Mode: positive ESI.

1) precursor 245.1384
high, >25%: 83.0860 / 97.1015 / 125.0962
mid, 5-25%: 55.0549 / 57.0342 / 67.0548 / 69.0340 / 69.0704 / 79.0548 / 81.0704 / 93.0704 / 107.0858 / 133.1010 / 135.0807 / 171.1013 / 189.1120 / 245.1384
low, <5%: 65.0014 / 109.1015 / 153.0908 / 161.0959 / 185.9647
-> Low-mass fragments fit 125.0962 C8H13O+, 107.0858 C8H11+, 97.1015 C7H13+, 93.0704 C7H9+, 83.0860 C6H11+, 81.0704 C6H9+, 79.0548 C6H7+, 69.0704 C5H9+, 69.0340 C4H5O+, 67.0548 C5H7+, 57.0342 C3H5O+, 55.0549 C4H7+. Formula: undetermined. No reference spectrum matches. Retention 2.2 min.

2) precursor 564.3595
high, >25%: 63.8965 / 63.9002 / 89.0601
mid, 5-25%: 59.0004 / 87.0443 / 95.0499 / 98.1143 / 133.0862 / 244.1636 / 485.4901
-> Low-mass fragments fit 89.0601 C4H9O2+, 87.0443 C4H7O2+. Possible markers: 89.0601 (polyethylene glycol unit). Formula: undetermined. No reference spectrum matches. Retention 2.0 min.

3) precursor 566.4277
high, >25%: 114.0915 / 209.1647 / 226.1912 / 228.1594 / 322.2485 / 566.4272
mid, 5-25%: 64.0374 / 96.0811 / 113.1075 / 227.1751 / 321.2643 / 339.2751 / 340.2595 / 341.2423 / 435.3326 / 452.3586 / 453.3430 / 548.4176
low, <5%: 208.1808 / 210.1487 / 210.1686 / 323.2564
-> Low-mass fragments fit 114.0915 C6H12NO+, 113.1075 C6H13N2+, 96.0811 C6H10N+. Formula: undetermined. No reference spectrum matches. Retention 2.1 min.

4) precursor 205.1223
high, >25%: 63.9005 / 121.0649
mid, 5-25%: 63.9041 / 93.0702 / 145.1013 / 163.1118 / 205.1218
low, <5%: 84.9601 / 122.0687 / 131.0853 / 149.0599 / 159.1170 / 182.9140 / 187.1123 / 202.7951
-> Low-mass fragments fit 163.1118 C11H15O+, 145.1013 C11H13+, 121.0649 C8H9O+, 93.0702 C7H9+. Formula: undetermined. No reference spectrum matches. Retention 2.2 min.

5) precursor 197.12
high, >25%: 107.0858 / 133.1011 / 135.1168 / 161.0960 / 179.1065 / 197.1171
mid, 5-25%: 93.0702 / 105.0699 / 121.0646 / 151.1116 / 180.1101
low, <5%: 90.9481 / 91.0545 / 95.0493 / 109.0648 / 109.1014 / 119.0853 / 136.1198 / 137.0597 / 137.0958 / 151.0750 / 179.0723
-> Formula: undetermined. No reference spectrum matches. Retention 2.1 min.

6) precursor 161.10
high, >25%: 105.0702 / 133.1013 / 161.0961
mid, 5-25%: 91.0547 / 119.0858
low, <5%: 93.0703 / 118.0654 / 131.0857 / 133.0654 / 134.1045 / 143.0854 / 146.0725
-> Formula: undetermined. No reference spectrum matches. Retention 2.3 min.

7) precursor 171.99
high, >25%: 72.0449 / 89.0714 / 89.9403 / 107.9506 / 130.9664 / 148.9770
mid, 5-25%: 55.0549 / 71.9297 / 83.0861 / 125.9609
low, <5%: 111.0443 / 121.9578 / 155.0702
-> Reads as inorganic or metal-containing ion. (p = 0.80). Retention 2.2 min.

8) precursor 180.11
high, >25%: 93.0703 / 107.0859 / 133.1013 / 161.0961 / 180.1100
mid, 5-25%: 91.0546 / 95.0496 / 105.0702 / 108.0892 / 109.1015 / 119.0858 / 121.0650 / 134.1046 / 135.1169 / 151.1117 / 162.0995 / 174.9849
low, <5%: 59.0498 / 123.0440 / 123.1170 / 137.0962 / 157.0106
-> Ion C11H15O2+, likely [M+H]+ of C11H14O2; structure open. The selected precursor is its M+1 isotope peak. (p = 0.72). Retention 2.3 min.

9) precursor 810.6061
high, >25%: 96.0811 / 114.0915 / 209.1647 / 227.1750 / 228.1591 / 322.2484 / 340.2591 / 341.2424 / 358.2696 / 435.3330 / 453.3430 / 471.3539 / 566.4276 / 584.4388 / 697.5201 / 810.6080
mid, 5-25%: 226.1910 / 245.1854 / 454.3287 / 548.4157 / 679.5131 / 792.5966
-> Low-mass fragments fit 114.0915 C6H12NO+, 96.0811 C6H10N+. Formula: undetermined. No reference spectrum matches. Retention 2.1 min.

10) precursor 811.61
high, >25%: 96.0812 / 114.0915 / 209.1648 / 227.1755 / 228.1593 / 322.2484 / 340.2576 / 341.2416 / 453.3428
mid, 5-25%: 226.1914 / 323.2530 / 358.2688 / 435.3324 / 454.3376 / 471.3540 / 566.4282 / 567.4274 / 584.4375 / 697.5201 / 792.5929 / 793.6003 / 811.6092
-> Ion C42H80N7O8+, likely [M+H]+ of C42H79N7O8; structure open. The selected precursor is its M+1 isotope peak. (p = 0.71). Retention 2.1 min.

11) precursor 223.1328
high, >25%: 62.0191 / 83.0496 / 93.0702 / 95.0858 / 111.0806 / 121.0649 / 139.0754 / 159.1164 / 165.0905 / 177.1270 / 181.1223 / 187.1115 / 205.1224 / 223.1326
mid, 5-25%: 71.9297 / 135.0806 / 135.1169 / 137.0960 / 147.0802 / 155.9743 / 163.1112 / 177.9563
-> Low-mass fragments fit 159.1164 C12H15+, 137.0960 C9H13O+, 135.0806 C9H11O+, 121.0649 C8H9O+, 111.0806 C7H11O+, 95.0858 C7H11+, 93.0702 C7H9+, 83.0496 C5H7O+. Formula: undetermined. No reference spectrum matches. Retention 2.2 min.

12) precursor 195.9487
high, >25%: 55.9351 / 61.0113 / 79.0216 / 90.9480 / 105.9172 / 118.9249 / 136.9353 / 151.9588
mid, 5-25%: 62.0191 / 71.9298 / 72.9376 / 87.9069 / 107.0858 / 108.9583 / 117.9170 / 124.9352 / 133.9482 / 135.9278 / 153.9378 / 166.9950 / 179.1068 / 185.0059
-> Reads as inorganic or metal-containing ion. (p = 0.80). Retention 2.2 min.

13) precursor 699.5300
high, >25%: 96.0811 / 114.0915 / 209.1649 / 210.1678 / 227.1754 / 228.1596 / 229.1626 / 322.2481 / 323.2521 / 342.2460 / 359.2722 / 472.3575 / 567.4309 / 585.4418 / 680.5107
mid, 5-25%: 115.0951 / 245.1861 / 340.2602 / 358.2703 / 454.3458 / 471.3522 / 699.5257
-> Low-mass fragments fit 114.0915 C6H12NO+, 96.0811 C6H10N+. Formula: undetermined. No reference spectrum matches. Retention 2.0 min.

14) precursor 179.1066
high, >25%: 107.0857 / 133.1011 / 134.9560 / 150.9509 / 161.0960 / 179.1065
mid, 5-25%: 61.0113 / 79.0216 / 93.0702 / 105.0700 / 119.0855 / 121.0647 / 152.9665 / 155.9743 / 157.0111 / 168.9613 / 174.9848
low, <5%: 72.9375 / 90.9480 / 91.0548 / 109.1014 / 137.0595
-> Low-mass fragments fit 121.0647 C8H9O+, 119.0855 C9H11+, 109.1014 C8H13+, 107.0857 C8H11+, 105.0700 C8H9+, 93.0702 C7H9+, 91.0548 C7H7+. Formula: undetermined. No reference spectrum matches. Retention 2.1 min.

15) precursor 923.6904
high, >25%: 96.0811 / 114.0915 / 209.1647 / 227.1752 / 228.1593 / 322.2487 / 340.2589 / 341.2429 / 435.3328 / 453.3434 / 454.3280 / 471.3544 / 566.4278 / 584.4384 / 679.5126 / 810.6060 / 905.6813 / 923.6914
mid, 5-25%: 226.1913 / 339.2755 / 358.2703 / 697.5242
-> Low-mass fragments fit 114.0915 C6H12NO+, 96.0811 C6H10N+. Formula: undetermined. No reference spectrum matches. Retention 2.2 min.

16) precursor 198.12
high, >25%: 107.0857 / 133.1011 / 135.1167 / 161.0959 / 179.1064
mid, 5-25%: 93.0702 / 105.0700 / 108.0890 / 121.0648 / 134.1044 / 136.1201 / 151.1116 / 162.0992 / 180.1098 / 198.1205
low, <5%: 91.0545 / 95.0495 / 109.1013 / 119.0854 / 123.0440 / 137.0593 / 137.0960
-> Likely Loliolide, CC1(C)CC(O)CC2(C)OC(=O)C=C12 (C11H16O3, [M+H]+). Class: Benzofurans. The selected precursor is its M+1 isotope peak. (p = 0.78). Retention 2.1 min.

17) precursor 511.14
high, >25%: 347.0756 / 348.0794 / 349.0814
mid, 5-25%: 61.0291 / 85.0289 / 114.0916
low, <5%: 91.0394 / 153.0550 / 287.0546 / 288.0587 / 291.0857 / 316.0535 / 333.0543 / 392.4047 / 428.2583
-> Low-mass fragments fit 114.0916 C6H12NO+, 85.0289 C4H5O2+, 61.0291 C2H5O2+. Formula: undetermined. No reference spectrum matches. Retention 2.2 min.

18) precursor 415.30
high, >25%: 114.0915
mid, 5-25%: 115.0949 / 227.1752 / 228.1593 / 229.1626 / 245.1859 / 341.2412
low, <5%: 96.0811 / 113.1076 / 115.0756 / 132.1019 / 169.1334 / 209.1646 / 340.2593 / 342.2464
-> Ion formula probably C21H40N3O5+. The selected precursor is its M+1 isotope peak. (p = 0.76). Retention 2.1 min.

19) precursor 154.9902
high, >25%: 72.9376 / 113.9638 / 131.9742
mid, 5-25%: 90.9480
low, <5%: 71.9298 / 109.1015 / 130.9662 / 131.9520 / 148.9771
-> Reads as inorganic or metal-containing ion. (p = 0.80). Retention 2.1 min.

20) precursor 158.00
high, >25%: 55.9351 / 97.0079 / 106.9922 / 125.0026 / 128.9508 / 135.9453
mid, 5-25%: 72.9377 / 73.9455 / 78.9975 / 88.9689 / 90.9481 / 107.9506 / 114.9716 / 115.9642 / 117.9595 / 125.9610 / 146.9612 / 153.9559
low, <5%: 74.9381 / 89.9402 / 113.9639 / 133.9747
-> Reads as inorganic or metal-containing ion. (p = 0.80). Retention 2.2 min.

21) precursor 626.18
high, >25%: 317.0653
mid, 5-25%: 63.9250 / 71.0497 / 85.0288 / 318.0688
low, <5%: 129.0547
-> The ion is C28H33O16+. Class: Flavonoids. The selected precursor is its M+1 isotope peak. (p = 0.95). Retention 2.1 min.

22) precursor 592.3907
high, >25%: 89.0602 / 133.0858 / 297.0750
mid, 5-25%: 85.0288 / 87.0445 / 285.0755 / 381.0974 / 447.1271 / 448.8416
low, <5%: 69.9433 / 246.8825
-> Low-mass fragments fit 89.0602 C4H9O2+, 87.0445 C4H7O2+, 85.0288 C4H5O2+. Possible markers: 89.0602 (polyethylene glycol unit). Formula: undetermined. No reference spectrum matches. Retention 2.0 min.

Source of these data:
Source: Euphorbiaceae
Instrument: Q-Exactive Plus
Preparation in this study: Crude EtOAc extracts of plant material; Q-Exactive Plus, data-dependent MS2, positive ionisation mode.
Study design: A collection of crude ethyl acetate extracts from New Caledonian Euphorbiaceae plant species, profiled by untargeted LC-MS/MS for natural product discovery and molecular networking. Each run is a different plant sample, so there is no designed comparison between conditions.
Material: plant crude extract
Extract: ethyl acetate
Method: Q-Exactive Plus, ddMS2, positive mode
Setting: New Caledonia
Project: New Caledonian Euphorbiaceae part1
Tags: euphorbiaceae, new-caledonia
